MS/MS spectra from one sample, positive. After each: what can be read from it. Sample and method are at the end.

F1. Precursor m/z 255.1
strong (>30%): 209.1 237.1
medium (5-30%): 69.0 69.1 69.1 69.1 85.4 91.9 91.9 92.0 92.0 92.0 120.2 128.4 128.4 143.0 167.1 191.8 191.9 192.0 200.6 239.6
The ion is C12H19N2O4+. A better scan would help confirm this. It comes off at 2.6 min.

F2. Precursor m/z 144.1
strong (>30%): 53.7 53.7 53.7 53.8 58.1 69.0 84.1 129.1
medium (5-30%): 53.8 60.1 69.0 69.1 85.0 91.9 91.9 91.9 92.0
Ion formula probably C7H14NO2+. This spectrum alone may not be enough to confirm it. It comes off at 2.8 min.

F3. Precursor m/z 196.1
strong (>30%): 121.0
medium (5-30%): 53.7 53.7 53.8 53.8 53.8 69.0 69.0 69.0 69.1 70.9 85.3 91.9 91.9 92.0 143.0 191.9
The ion is C9H10NO4+. A better scan would help confirm this. It comes off at 3.2 min.

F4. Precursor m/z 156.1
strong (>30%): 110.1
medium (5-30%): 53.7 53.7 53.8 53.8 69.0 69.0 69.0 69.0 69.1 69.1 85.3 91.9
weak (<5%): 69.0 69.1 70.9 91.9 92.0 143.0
Ion C6H10N3O2+, likely [M+H]+ of C6H9N3O2; structure open. Class: Carboxylic acids and derivatives. A better scan would help confirm this. (p = 0.93). It comes off at 3.3 min.
Ranked candidates for C6H9N3O2 [M+H]+: histidine, NC(Cc1c[nH]cn1)C(=O)O, p=39%; none of these, p=61%

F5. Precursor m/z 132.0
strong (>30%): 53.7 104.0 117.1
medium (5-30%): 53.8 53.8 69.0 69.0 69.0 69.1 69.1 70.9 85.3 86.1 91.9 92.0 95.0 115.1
Ion formula probably C8H6NO+. A better scan would help confirm this. It comes off at 3.7 min.

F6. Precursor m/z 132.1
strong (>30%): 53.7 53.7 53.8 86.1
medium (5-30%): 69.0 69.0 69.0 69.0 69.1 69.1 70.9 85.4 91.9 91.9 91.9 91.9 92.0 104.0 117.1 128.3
Ion formula probably C9H10N+. A better scan would help confirm this. It comes off at 3.8 min.

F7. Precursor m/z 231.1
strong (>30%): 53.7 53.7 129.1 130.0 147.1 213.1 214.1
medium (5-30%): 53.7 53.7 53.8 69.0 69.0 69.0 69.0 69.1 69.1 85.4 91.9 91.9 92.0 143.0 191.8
Ion formula probably C10H19N2O4+. A better scan would help confirm this. It comes off at 3.8 min.

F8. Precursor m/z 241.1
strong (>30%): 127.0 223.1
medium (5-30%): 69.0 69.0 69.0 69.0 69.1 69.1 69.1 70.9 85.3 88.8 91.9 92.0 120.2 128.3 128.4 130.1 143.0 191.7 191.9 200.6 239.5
Ion formula probably C11H13O6+. Possibly formed in the source. It comes off at 3.9 min.

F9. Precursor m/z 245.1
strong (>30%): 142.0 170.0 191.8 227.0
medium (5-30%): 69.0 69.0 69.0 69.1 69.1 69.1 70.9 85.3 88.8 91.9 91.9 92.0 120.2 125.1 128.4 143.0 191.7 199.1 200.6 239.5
The ion is C9H13N2O4S+. A better scan would help confirm this. It comes off at 3.9 min.

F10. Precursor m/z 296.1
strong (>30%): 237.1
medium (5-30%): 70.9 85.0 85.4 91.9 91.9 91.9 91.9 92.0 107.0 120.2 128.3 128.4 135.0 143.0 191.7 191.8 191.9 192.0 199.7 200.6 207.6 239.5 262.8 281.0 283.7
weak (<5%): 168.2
Ion formula probably C15H22NO5+. A better scan would help confirm this. (p = 0.84). It comes off at 4.1 min.

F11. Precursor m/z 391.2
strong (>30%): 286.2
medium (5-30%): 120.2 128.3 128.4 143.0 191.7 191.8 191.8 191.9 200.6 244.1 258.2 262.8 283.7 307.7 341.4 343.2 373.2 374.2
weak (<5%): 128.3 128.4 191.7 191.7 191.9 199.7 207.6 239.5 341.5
Ion formula probably C19H27N4O5+. A better scan would help confirm this. (p = 0.76). It comes off at 4.4 min.

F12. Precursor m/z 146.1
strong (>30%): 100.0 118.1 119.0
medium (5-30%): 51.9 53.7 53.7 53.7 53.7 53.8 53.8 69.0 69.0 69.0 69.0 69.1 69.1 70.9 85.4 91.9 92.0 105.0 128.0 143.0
The ion is C9H8NO+. A better scan would help confirm this. It comes off at 4.5 min.

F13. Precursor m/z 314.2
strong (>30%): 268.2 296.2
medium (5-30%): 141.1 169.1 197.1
Ion C14H24N3O5+, likely [M+H]+ of C14H23N3O5; structure open. A better scan would help confirm this. (p = 0.84). It comes off at 5.0 min.
Ranked candidates for C14H23N3O5 [M+H]+: CCC1(CC)NC(=O)N(CC(=O)NC(C(=O)O)C(C)C)C1=O, p=11%; none of these, p=89%

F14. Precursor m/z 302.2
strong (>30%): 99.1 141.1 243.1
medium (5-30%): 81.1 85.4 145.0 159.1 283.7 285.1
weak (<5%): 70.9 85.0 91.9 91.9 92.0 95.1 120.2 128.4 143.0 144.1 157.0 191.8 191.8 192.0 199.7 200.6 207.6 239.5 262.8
The ion is C15H28NO5+. A better scan would help confirm this. (p = 0.96). It comes off at 5.2 min.

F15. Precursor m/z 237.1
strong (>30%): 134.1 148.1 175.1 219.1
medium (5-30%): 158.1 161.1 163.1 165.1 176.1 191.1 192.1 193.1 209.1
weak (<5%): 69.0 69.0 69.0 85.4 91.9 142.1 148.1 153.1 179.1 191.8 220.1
Ion C12H17N2O3+, likely [M+H]+ of C12H16N2O3; structure open. A better scan would help confirm this. (p = 0.81). It comes off at 5.2 min.

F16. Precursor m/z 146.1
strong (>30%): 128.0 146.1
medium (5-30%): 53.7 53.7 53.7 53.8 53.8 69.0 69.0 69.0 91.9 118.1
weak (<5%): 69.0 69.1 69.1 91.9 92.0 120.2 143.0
The ion is C9H8NO+. A better scan would help confirm this. (p = 0.96). It comes off at 5.3 min.

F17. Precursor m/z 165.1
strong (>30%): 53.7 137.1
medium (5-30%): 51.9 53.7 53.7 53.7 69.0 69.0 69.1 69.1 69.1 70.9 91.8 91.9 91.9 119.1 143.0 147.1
The ion is C10H13O2+. A better scan would help confirm this. It comes off at 5.6 min.

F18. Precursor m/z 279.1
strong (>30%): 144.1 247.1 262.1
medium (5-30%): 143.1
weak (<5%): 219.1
Ion C14H19N2O4+, likely [M+H]+ of C14H18N2O4; structure open. Class: Carboxylic acids and derivatives. A better scan would help confirm this. (p = 0.91). It comes off at 5.8 min.
Ranked candidates for C14H18N2O4 [M+H]+: COC(=O)C(CCC(N)=O)NC(=O)Cc1ccccc1 (in silico), p=20%; none of these, p=80%

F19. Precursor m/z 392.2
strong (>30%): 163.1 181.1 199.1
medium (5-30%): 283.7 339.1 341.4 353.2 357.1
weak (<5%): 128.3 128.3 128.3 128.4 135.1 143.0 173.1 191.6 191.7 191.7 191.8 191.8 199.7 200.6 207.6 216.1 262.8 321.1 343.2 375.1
Ion C16H26NO10+, likely [M+NH4]+ of C16H22O10; structure open. A better scan would help confirm this. (p = 0.89). It comes off at 5.8 min.

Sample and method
Source: Homo sapiens
MS platform: LTQ Orbitrap
Study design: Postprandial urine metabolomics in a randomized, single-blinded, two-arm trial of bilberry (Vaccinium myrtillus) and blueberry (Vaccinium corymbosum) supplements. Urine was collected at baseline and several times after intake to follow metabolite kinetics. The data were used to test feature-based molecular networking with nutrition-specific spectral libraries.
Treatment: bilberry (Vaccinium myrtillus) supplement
Method: positive ionization, DDA, LTQ Orbitrap
Material: urine
Time: 24 h
Study: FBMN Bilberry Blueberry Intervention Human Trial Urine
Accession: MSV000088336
